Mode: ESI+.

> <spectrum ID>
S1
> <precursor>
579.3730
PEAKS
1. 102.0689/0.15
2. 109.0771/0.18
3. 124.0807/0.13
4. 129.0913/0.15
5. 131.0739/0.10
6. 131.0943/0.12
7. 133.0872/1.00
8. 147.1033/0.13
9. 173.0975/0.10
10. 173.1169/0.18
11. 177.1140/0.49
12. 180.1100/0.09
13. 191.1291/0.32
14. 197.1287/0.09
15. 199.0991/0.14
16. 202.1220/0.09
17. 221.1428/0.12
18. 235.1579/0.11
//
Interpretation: Low-mass fragments fit 129.0913 C7H13O2+. It comes off at 426 s.

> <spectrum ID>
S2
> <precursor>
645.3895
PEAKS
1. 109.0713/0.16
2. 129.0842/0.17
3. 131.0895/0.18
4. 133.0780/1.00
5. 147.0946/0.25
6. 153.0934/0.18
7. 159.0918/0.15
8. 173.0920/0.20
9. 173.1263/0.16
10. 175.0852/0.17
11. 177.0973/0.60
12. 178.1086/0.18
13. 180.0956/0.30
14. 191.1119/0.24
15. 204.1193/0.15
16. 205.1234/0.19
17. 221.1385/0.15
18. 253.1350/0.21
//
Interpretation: Low-mass fragments fit 173.0920 C7H13N2O3+, 159.0918 C10H11N2+. It comes off at 447 s.

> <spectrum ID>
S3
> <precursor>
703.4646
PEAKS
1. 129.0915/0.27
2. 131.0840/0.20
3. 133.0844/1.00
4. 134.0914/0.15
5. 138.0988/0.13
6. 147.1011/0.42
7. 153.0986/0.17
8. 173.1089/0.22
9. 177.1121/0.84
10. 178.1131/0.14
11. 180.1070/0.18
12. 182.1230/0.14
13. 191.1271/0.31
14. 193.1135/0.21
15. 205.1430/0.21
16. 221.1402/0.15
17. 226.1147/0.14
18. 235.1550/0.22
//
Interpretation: Low-mass fragments fit 129.0915 C7H13O2+. It comes off at 439 s.

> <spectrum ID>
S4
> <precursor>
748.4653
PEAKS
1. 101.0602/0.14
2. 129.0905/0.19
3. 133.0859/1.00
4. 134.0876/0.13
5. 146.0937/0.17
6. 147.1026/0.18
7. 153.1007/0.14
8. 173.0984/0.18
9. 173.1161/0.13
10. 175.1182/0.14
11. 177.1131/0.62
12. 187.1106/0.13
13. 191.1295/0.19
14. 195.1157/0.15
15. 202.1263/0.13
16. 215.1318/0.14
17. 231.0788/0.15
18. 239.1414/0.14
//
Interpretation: Low-mass fragments fit 133.0859 C6H13O3+, 101.0602 C5H9O2+. It comes off at 428 s.

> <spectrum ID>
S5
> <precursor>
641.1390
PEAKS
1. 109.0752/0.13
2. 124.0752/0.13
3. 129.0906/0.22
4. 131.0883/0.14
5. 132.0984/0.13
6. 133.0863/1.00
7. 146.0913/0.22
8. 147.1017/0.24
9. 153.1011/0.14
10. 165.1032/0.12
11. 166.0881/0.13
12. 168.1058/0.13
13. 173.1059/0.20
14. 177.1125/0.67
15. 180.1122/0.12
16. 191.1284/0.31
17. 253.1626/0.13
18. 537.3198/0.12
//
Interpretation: Low-mass fragments fit 147.1017 C7H15O3+, 133.0863 C6H13O3+, 109.0752 C6H9N2+. It comes off at 425 s.

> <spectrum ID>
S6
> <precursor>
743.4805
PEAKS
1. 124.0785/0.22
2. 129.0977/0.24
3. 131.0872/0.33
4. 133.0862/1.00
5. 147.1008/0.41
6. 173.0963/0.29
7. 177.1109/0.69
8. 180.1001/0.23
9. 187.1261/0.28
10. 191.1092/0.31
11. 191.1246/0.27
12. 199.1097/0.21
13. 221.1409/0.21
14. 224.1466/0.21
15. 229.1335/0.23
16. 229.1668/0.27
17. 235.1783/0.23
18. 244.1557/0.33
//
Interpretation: Low-mass fragments fit 133.0862 C6H13O3+. It comes off at 446 s.

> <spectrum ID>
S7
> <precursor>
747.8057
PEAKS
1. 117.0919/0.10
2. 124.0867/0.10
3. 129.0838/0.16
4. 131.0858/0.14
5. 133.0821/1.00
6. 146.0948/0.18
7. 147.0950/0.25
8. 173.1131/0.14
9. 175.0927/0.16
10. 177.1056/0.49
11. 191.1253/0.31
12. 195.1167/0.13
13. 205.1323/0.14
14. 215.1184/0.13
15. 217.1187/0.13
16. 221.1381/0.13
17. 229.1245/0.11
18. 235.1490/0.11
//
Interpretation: Low-mass fragments fit 131.0858 C10H11+, 124.0867 C6H10N3+. It comes off at 436 s.

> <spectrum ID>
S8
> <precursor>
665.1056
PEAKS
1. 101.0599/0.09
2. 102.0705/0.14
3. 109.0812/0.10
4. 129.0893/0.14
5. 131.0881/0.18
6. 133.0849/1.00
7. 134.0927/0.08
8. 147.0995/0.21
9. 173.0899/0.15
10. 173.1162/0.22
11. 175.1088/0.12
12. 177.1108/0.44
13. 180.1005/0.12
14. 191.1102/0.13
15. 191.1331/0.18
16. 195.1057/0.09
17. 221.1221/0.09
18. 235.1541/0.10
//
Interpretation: Low-mass fragments fit 101.0599 C5H9O2+. It comes off at 421 s.

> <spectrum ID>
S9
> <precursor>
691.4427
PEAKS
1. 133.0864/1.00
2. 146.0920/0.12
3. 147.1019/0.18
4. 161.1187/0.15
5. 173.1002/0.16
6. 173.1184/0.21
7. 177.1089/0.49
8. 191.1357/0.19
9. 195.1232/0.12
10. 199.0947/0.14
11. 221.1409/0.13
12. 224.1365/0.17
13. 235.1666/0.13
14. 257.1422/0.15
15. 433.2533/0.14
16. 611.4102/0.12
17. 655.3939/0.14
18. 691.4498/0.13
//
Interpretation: Low-mass fragments fit 147.1019 C7H15O3+, 146.0920 C5H12N3O2+, 133.0864 C6H13O3+. It comes off at 431 s.

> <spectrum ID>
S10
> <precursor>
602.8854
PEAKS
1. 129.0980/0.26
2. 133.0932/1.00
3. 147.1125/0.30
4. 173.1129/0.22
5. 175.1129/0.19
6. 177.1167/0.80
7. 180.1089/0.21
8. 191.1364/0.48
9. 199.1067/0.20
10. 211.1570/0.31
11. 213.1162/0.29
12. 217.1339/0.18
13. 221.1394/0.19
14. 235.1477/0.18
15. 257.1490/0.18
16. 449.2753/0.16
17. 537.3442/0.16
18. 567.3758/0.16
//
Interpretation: Low-mass fragments fit 147.1125 C6H15N2O2+. It comes off at 443 s.

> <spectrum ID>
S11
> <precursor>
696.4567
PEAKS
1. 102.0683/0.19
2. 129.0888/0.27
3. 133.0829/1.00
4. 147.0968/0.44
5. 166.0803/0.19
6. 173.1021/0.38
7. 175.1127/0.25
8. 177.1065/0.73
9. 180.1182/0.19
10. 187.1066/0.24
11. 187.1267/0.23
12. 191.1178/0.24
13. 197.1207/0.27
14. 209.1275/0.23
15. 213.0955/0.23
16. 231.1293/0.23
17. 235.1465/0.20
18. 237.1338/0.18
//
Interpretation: No annotation. It comes off at 439 s.

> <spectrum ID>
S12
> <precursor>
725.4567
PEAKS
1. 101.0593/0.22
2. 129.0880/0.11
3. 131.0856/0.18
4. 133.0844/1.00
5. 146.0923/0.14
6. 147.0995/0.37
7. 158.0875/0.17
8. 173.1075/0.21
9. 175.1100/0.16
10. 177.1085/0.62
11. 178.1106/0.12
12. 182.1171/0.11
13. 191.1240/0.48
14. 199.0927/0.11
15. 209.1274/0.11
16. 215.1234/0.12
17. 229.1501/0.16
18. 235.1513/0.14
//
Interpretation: Low-mass fragments fit 173.1075 C11H13N2+, 146.0923 C5H12N3O2+, 131.0856 C10H11+. It comes off at 437 s.

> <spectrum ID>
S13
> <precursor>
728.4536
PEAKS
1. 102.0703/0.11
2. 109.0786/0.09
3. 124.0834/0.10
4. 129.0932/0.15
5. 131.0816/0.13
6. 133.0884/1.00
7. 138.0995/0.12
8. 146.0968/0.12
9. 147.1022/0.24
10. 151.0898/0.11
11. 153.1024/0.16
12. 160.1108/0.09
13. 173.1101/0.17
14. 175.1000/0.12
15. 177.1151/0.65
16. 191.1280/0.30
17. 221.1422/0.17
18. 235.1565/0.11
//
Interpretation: Low-mass fragments fit 153.1024 C8H13N2O+, 147.1022 C7H15O3+, 146.0968 C10H12N+, 131.0816 C5H11N2O2+. It comes off at 427 s.

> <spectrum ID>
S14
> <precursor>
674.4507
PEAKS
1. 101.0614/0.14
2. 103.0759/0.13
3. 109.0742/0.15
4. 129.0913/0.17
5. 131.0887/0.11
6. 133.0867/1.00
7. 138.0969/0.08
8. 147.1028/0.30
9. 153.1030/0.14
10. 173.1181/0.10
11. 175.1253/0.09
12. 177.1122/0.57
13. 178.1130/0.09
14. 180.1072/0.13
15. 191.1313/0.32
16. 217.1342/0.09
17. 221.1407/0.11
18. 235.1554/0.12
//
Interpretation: Low-mass fragments fit 173.1181 C9H17O3+, 153.1030 C8H13N2O+, 133.0867 C6H13O3+, 129.0913 C7H13O2+, 103.0759 C5H11O2+. It comes off at 439 s.

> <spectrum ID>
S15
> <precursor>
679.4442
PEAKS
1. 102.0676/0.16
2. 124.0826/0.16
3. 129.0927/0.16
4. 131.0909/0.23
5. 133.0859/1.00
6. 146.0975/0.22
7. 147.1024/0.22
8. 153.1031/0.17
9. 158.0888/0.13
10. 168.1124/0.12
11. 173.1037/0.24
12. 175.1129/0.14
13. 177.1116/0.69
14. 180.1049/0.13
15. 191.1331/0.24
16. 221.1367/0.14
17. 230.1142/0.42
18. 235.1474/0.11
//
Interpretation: Low-mass fragments fit 168.1124 C8H14N3O+, 147.1024 C7H15O3+, 133.0859 C6H13O3+. It comes off at 421 s.

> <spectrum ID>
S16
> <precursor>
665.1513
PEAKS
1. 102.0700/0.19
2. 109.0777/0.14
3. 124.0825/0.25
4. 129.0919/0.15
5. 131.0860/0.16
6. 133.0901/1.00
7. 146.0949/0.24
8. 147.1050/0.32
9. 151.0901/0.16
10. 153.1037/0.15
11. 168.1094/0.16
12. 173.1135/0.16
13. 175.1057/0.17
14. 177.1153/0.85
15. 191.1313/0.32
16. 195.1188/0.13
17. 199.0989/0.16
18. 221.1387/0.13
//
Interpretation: Low-mass fragments fit 131.0860 C10H11+, 129.0919 C7H13O2+. It comes off at 424 s.

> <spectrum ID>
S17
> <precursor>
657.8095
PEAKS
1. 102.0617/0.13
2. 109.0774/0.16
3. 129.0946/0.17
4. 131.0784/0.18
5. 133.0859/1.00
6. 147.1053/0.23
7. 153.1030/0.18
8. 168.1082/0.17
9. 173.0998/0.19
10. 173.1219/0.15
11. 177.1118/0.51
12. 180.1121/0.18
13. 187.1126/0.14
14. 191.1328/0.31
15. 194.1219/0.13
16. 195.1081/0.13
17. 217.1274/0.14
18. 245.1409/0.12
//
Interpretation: Low-mass fragments fit 153.1030 C8H13N2O+, 133.0859 C6H13O3+. It comes off at 424 s.

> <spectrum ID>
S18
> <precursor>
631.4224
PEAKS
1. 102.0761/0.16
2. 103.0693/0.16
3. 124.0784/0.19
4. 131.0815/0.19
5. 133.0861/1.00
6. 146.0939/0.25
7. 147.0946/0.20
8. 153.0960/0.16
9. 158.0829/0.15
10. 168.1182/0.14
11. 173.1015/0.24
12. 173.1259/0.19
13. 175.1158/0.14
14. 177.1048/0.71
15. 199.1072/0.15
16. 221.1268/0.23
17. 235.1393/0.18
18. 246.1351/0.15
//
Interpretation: Low-mass fragments fit 133.0861 C6H13O3+, 131.0815 C5H11N2O2+. It comes off at 416 s.

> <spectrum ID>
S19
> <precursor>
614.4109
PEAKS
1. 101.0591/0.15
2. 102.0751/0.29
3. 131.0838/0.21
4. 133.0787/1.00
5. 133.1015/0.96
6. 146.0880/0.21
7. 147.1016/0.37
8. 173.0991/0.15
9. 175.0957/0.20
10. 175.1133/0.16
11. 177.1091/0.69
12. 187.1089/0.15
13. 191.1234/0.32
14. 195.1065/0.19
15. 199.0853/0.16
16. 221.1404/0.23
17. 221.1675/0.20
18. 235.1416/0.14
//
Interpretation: Low-mass fragments fit 147.1016 C7H15O3+, 133.1015 C10H13+. It comes off at 417 s.

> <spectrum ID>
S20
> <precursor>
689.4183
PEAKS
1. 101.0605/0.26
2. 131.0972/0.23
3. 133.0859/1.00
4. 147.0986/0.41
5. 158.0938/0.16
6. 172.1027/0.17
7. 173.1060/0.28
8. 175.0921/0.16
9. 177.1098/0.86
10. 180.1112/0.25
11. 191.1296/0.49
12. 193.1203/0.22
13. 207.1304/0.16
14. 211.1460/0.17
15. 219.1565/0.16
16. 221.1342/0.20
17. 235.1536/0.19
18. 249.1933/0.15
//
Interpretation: Low-mass fragments fit 133.0859 C6H13O3+, 101.0605 C5H9O2+. It comes off at 442 s.

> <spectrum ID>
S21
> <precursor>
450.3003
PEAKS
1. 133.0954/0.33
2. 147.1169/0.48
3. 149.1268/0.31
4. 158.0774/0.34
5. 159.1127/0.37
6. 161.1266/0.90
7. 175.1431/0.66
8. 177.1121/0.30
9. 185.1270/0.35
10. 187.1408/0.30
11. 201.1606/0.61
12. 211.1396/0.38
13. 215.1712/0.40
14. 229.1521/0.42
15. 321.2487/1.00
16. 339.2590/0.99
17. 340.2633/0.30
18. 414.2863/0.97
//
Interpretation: Low-mass fragments fit 147.1169 C11H15+. It comes off at 447 s.

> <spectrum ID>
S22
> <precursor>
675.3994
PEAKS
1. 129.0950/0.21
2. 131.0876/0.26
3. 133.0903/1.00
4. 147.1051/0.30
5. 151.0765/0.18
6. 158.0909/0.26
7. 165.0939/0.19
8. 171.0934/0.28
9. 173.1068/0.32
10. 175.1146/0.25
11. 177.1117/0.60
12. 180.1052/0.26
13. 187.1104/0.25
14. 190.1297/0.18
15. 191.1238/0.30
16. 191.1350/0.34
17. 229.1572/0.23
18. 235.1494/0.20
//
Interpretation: Low-mass fragments fit 173.1068 C11H13N2+. It comes off at 431 s.

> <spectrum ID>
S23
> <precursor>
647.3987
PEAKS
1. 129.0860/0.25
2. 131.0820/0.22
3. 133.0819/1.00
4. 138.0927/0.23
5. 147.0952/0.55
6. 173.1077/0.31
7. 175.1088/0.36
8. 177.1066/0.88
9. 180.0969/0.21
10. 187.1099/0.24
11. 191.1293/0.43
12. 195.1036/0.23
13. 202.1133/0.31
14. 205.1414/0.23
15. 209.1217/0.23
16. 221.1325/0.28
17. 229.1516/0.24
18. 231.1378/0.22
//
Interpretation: Low-mass fragments fit 173.1077 C11H13N2+. It comes off at 436 s.

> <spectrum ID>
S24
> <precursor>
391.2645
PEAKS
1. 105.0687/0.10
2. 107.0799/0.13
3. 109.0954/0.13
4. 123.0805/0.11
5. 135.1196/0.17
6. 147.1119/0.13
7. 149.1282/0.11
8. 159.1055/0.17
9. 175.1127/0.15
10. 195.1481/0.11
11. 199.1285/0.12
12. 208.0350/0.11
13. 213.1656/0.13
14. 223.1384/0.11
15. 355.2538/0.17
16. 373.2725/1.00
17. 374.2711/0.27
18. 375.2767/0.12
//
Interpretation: Low-mass fragments fit 149.1282 C6H17N2O2+, 123.0805 C8H11O+. It comes off at 462 s.

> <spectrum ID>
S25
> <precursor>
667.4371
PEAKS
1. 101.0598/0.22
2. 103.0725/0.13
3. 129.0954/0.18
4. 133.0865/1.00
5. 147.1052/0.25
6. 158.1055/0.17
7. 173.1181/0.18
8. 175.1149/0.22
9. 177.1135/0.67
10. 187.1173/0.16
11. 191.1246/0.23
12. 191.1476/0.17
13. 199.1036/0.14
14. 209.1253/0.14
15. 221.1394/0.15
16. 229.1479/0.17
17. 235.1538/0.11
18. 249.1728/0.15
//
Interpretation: Low-mass fragments fit 173.1181 C9H17O3+, 133.0865 C6H13O3+, 101.0598 C5H9O2+. It comes off at 444 s.

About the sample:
Organism: Staphylococcus aureus
Instrument: maXis
Strain: JE2
Material: culture XAD16 extract
Treatment: monoculture
Setting: anaerobic
Method: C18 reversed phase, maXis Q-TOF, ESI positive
Extract: methanol-water (4:1)
Medium: BHI with XAD16
Data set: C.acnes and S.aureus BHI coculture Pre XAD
